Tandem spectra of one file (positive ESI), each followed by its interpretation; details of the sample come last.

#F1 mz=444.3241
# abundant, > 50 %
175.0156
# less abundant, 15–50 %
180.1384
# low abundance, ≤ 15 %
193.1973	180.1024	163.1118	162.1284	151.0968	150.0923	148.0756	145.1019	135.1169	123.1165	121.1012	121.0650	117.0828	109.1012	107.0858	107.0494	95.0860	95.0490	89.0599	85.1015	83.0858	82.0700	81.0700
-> Ion formula probably C26H47KNO2+. Another ion of the same compound would help confirm this. (p = 0.50). It comes off at 11.7 min.
Fragment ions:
- 163.1118 = C11H15O+
- 175.0156 = C8H8KO2+
- 180.1024 = C10H14NO2+
- 180.1384 = C11H18NO+

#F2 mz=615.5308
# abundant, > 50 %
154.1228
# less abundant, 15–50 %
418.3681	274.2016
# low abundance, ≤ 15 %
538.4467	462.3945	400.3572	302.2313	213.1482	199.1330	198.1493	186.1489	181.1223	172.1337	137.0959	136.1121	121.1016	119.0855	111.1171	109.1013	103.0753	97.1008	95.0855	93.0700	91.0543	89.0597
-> Ion formula probably C35H71N2O6+. (p = 0.65). It comes off at 12.0 min.
Fragment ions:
- 109.1013 = C8H13+
- 154.1228 = C9H16NO+
- 181.1223 = C11H17O2+
- 198.1493 = C11H20NO2+
- 199.1330 = C11H19O3+
- 213.1482 = C12H21O3+
- 274.2016 = C14H28NO4+
- 538.4467 = C32H60NO5+ (loss of C3H11NO)

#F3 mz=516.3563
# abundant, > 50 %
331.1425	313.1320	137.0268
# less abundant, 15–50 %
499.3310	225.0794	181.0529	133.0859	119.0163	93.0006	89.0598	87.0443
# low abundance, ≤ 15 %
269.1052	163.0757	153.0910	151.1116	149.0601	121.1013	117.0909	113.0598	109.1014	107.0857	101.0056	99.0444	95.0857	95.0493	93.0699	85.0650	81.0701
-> Mass differences fit NH3 to 499.3310. Low-mass fragments fit 151.1116 C10H15O+, 133.0859 C6H13O3+, 121.1013 C9H13+, 117.0909 C6H13O2+, 113.0598 C6H9O2+, 109.1014 C8H13+, 107.0857 C8H11+, 99.0444 C5H7O2+, 95.0857 C7H11+, 95.0493 C6H7O+, 93.0699 C7H9+, 89.0598 C4H9O2+, 87.0443 C4H7O2+, 85.0650 C5H9O+, 81.0701 C6H9+. Commonly read as 133.0859 (polyethylene glycol unit), 89.0598 (polyethylene glycol unit), though other structures fit. No confident formula. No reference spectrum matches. It comes off at 9.9 min.

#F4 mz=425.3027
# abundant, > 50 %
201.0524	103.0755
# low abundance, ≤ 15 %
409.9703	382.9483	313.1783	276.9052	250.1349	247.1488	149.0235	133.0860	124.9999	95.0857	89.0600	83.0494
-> Candidate ion formulas, none certain: C21H46O6P+ (81% of fragment height); C26H42NaO3+ (81% of fragment height). If right, neutral C21H45O6P, [M+H]+. Under C21H46O6P+: main product ions: 201.0524 C5H14O6P+, 103.0755 C5H11O2+. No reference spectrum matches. It comes off at 11.2 min.

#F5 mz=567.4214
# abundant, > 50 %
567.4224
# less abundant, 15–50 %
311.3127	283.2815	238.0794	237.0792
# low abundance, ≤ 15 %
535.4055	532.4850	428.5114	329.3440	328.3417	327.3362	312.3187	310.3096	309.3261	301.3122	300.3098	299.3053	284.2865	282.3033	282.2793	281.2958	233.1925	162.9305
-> Ion formula probably C40H55O2+. This spectrum alone may not be enough to confirm it. It comes off at 12.4 min.

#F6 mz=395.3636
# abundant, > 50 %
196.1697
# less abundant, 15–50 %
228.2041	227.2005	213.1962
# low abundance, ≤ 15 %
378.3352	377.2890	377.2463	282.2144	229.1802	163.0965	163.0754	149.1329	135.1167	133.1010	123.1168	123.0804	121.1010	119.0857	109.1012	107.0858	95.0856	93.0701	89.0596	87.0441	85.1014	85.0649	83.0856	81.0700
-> Ion formula probably C24H47N2O2+. (p = 0.82). It comes off at 10.9 min.
Fragment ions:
- 81.0700 = C6H9+
- 85.0649 = C5H9O+
- 95.0856 = C7H11+
- 109.1012 = C8H13+
- 133.1010 = C10H13+
- 196.1697 = C12H22NO+
- 213.1962 = C12H25N2O+
- 227.2005 = C14H27O2+

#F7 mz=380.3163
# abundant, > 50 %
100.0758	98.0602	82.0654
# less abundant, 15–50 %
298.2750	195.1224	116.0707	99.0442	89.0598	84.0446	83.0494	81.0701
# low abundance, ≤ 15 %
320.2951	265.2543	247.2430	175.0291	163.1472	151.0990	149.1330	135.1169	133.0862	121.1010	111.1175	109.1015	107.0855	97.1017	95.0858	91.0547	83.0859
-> C23H42NO3+; most likely C23H41NO3 as [M+H]+. No structure assigned. (p = 0.77). It comes off at 11.6 min.
Fragment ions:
- 81.0701 = C6H9+
- 82.0654 = C5H8N+
- 83.0494 = C5H7O+
- 83.0859 = C6H11+
- 84.0446 = C4H6NO+
- 91.0547 = C7H7+
- 95.0858 = C7H11+
- 97.1017 = C7H13+
- 98.0602 = C5H8NO+
- 99.0442 = C5H7O2+
- 100.0758 = C5H10NO+
- 107.0855 = C8H11+
- 109.1015 = C8H13+
- 111.1175 = C8H15+
- 116.0707 = C5H10NO2+
- 121.1010 = C9H13+
- 135.1169 = C10H15+
- 149.1330 = C11H17+
- 247.2430 = C18H31+
- 298.2750 = C18H36NO2+ (loss of C5H6O)
- 320.2951 = C21H38NO+ (loss of C2H4O2)

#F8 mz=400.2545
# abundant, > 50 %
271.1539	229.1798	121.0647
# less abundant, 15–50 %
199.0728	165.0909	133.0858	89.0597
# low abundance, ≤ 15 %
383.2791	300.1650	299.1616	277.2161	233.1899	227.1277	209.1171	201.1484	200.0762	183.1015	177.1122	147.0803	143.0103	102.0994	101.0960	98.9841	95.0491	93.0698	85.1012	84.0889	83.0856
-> Ion formula probably C17H38NO9+. This spectrum alone may not be enough to confirm it. (p = 0.61). It comes off at 10.5 min.
Fragment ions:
- 83.0856 = C6H11+
- 85.1012 = C6H13+
- 89.0597 = C4H9O2+
- 93.0698 = C7H9+
- 101.0960 = C6H13O+
- 121.0647 = C8H9O+
- 133.0858 = C6H13O3+
- 147.0803 = C10H11O+
- 165.0909 = C10H13O2+
- 177.1122 = C8H17O4+
- 183.1015 = C10H15O3+
- 200.0762 = C5H14NO7+
- 209.1171 = C12H17O3+
- 233.1899 = C16H25O+
- 271.1539 = C14H23O5+
- 300.1650 = C11H26NO8+

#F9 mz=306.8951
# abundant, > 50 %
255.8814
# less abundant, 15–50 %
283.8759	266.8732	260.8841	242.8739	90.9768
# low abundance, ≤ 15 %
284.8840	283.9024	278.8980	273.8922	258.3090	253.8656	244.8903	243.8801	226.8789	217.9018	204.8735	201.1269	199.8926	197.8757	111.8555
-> Reads as inorganic or metal-containing ion. (p = 0.80). It comes off at 13.1 min.

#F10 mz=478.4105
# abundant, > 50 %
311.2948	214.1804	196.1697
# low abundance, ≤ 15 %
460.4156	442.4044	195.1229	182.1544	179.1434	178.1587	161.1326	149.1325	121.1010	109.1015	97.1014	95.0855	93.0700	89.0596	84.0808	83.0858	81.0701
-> The ion is C26H56NO6+. Likely class: Fatty Acyls. (p = 0.98). It comes off at 12.1 min.
Fragment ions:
- 95.0855 = C7H11+
- 196.1697 = C12H22NO+
- 214.1804 = C12H24NO2+

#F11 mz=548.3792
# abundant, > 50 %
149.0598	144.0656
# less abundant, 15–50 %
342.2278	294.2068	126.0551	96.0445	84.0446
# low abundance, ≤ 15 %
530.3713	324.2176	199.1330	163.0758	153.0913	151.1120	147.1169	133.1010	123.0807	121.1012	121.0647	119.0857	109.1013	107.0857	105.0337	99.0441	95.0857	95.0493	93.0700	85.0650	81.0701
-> The ion is C28H54NO9+. This scan alone may not settle the call. (p = 0.96). It comes off at 10.4 min.
Fragment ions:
- 81.0701 = C6H9+
- 85.0650 = C5H9O+
- 93.0700 = C7H9+
- 95.0493 = C6H7O+
- 95.0857 = C7H11+
- 99.0441 = C5H7O2+
- 105.0337 = C7H5O+
- 107.0857 = C8H11+
- 109.1013 = C8H13+
- 119.0857 = C9H11+
- 121.0647 = C8H9O+
- 121.1012 = C9H13+
- 123.0807 = C8H11O+
- 133.1010 = C10H13+
- 147.1169 = C11H15+
- 149.0598 = C9H9O2+
- 151.1120 = C10H15O+
- 153.0913 = C9H13O2+
- 163.0758 = C10H11O2+
- 199.1330 = C11H19O3+
- 294.2068 = C17H28NO3+
- 342.2278 = C18H32NO5+

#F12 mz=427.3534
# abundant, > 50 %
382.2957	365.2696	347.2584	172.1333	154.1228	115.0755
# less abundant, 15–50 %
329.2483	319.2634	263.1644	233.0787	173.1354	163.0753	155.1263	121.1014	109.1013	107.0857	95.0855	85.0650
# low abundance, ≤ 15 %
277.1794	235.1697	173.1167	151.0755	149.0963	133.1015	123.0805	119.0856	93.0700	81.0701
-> Ion formula probably C24H47N2O4+. Another ion of the same compound would help confirm this. (p = 0.59). It comes off at 10.0 min.
Fragment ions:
- 81.0701 = C6H9+
- 85.0650 = C5H9O+
- 93.0700 = C7H9+
- 95.0855 = C7H11+
- 107.0857 = C8H11+
- 109.1013 = C8H13+
- 115.0755 = C6H11O2+
- 119.0856 = C9H11+
- 121.1014 = C9H13+
- 123.0805 = C8H11O+
- 133.1015 = C10H13+
- 149.0963 = C10H13O+
- 151.0755 = C9H11O2+
- 154.1228 = C9H16NO+
- 163.0753 = C10H11O2+
- 172.1333 = C9H18NO2+
- 173.1167 = C9H17O3+
- 319.2634 = C21H35O2+
- 382.2957 = C22H40NO4+ (loss of C2H7N)

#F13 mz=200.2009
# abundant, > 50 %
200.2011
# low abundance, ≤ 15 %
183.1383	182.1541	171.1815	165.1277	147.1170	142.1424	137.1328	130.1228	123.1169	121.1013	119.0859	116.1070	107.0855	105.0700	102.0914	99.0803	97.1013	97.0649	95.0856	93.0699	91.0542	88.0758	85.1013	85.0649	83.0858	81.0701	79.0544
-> C12H26NO+; most likely C12H25NO as [M+H]+. No structure assigned. (p = 0.96). It comes off at 10.2 min.
Fragment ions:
- 79.0544 = C6H7+
- 81.0701 = C6H9+
- 83.0858 = C6H11+
- 85.0649 = C5H9O+
- 85.1013 = C6H13+
- 88.0758 = C4H10NO+
- 93.0699 = C7H9+
- 95.0856 = C7H11+
- 97.0649 = C6H9O+
- 97.1013 = C7H13+
- 99.0803 = C6H11O+
- 102.0914 = C5H12NO+ (loss of C7H14)
- 107.0855 = C8H11+ (loss of C4H15NO)
- 116.1070 = C6H14NO+ (loss of C6H12)
- 123.1169 = C9H15+ (loss of C3H11NO)
- 130.1228 = C7H16NO+ (loss of C5H10)
- 137.1328 = C10H17+ (loss of C2H9NO)
- 200.2011 = C12H26NO+ (precursor)

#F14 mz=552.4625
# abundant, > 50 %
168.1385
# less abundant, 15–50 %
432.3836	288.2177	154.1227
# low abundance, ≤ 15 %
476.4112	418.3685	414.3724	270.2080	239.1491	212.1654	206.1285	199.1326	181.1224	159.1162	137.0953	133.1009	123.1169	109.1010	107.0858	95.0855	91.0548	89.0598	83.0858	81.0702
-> The ion is C33H62NO5+. This scan alone may not settle the call. (p = 0.97). It comes off at 12.2 min.
Fragment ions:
- 81.0702 = C6H9+
- 109.1010 = C8H13+
- 123.1169 = C9H15+
- 154.1227 = C9H16NO+
- 168.1385 = C10H18NO+
- 212.1654 = C12H22NO2+
- 288.2177 = C15H30NO4+
- 432.3836 = C28H50NO2+
- 476.4112 = C30H54NO3+ (loss of C3H8O2)

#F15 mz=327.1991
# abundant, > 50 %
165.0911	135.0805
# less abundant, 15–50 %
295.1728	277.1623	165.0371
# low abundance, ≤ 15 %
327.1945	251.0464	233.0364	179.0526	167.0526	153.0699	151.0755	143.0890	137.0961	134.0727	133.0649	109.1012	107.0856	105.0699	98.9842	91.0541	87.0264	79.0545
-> C18H31O3S+; most likely C18H30O3S as [M+H]+. No structure assigned. (p = 0.88). It comes off at 10.3 min.
Fragment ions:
- 105.0699 = C8H9+
- 107.0856 = C8H11+
- 133.0649 = C9H9O+
- 135.0805 = C9H11O+
- 137.0961 = C9H13O+
- 151.0755 = C9H11O2+
- 165.0371 = C9H9OS+
- 165.0911 = C10H13O2+
- 167.0526 = C9H11OS+
- 179.0526 = C10H11OS+
- 277.1623 = C17H25OS+ (loss of CH6O2)
- 295.1728 = C17H27O2S+ (loss of CH4O)

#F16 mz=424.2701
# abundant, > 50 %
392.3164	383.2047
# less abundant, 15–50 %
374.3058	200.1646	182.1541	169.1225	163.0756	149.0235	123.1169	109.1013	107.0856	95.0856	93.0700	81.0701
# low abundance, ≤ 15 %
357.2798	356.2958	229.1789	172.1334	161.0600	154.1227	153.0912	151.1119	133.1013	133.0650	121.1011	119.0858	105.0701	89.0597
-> Ion formula probably C23H38NO6+. (p = 0.53). It comes off at 10.6 min.
Fragment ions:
- 81.0701 = C6H9+
- 93.0700 = C7H9+
- 95.0856 = C7H11+
- 105.0701 = C8H9+
- 107.0856 = C8H11+
- 109.1013 = C8H13+
- 119.0858 = C9H11+
- 121.1011 = C9H13+
- 123.1169 = C9H15+
- 133.0650 = C9H9O+
- 133.1013 = C10H13+
- 149.0235 = C8H5O3+
- 151.1119 = C10H15O+
- 153.0912 = C9H13O2+
- 154.1227 = C9H16NO+
- 161.0600 = C10H9O2+
- 163.0756 = C10H11O2+
- 169.1225 = C10H17O2+
- 172.1334 = C9H18NO2+
- 182.1541 = C11H20NO+
- 200.1646 = C11H22NO2+

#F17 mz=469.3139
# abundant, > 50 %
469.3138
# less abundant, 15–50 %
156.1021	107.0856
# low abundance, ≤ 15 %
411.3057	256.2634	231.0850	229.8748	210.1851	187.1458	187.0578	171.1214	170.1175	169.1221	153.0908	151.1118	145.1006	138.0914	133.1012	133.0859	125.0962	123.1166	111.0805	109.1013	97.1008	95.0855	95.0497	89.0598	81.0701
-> Low-mass fragments fit 170.1175 C9H16NO2+, 169.1221 C10H17O2+, 156.1021 C8H14NO2+, 151.1118 C10H15O+, 138.0914 C8H12NO+, 133.1012 C10H13+, 125.0962 C8H13O+, 123.1166 C9H15+, 109.1013 C8H13+, 107.0856 C8H11+, 95.0855 C7H11+, 89.0598 C4H9O2+, 81.0701 C6H9+. No confident formula. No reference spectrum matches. It comes off at 11.4 min.

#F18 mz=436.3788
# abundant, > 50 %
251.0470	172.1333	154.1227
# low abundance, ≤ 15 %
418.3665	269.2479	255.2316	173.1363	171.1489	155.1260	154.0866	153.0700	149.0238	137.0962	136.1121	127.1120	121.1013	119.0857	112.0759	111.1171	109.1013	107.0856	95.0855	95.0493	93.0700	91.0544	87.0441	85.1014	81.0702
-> C27H50NO3+; most likely C27H49NO3 as [M+H]+. No structure assigned. (p = 0.89). It comes off at 11.2 min.
Fragment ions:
- 95.0855 = C7H11+
- 109.1013 = C8H13+
- 137.0962 = C9H13O+
- 154.1227 = C9H16NO+
- 172.1333 = C9H18NO2+

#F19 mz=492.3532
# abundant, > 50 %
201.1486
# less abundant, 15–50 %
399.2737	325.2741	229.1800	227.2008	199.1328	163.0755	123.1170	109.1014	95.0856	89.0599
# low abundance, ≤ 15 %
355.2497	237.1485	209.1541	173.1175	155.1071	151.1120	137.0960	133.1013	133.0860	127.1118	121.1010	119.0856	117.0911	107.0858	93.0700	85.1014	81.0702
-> C25H50NO8+; most likely C25H46O8 as [M+NH4]+. No structure assigned. (p = 0.74). It comes off at 11.0 min.
Fragment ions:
- 81.0702 = C6H9+
- 85.1014 = C6H13+
- 89.0599 = C4H9O2+
- 93.0700 = C7H9+
- 95.0856 = C7H11+
- 107.0858 = C8H11+
- 109.1014 = C8H13+
- 117.0911 = C6H13O2+
- 119.0856 = C9H11+
- 121.1010 = C9H13+
- 123.1170 = C9H15+
- 127.1118 = C8H15O+
- 133.0860 = C6H13O3+
- 133.1013 = C10H13+
- 137.0960 = C9H13O+
- 151.1120 = C10H15O+
- 155.1071 = C9H15O2+
- 163.0755 = C10H11O2+
- 173.1175 = C9H17O3+
- 199.1328 = C11H19O3+
- 201.1486 = C11H21O3+
- 209.1541 = C13H21O2+
- 227.2008 = C14H27O2+
- 229.1800 = C13H25O3+
- 237.1485 = C14H21O3+
- 325.2741 = C20H37O3+
- 399.2737 = C22H39O6+ (loss of C3H11NO2)

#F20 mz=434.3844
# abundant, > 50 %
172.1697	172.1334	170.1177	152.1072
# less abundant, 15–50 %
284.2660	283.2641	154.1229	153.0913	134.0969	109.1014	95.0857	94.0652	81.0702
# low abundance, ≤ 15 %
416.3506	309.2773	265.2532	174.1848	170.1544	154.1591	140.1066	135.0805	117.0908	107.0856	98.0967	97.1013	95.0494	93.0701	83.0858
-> Ion formula probably C24H52NO5+. Another ion of the same compound would help confirm this. (p = 0.78). It comes off at 11.6 min.
Fragment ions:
- 81.0702 = C6H9+
- 83.0858 = C6H11+
- 93.0701 = C7H9+
- 94.0652 = C6H8N+
- 95.0494 = C6H7O+
- 95.0857 = C7H11+
- 97.1013 = C7H13+
- 98.0967 = C6H12N+
- 107.0856 = C8H11+
- 109.1014 = C8H13+
- 117.0908 = C6H13O2+
- 134.0969 = C9H12N+
- 135.0805 = C9H11O+
- 140.1066 = C8H14NO+
- 152.1072 = C9H14NO+
- 153.0913 = C9H13O2+
- 154.1229 = C9H16NO+
- 154.1591 = C10H20N+
- 170.1177 = C9H16NO2+
- 170.1544 = C10H20NO+
- 172.1334 = C9H18NO2+
- 172.1697 = C10H22NO+
- 174.1848 = C10H24NO+

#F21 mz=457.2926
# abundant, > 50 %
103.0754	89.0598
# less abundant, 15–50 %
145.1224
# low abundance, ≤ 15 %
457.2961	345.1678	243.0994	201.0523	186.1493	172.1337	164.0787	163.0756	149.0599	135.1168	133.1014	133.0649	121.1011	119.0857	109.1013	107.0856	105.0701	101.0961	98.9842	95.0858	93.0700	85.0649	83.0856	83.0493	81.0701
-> Low-mass fragments fit 145.1224 C8H17O2+, 103.0754 C5H11O2+, 89.0598 C4H9O2+. Commonly read as 89.0598 (polyethylene glycol unit), though other structures fit. No confident formula. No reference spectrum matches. It comes off at 10.6 min.

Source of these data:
Source given for the study: environmental samples
Acquired on: Q Exactive
Study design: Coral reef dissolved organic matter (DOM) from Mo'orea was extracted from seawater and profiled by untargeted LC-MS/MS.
Setting: coral reef, Mo'orea
Material: seawater DOM (PPL extract)
Method: Q Exactive LC-MS/MS, PPL extract
Study: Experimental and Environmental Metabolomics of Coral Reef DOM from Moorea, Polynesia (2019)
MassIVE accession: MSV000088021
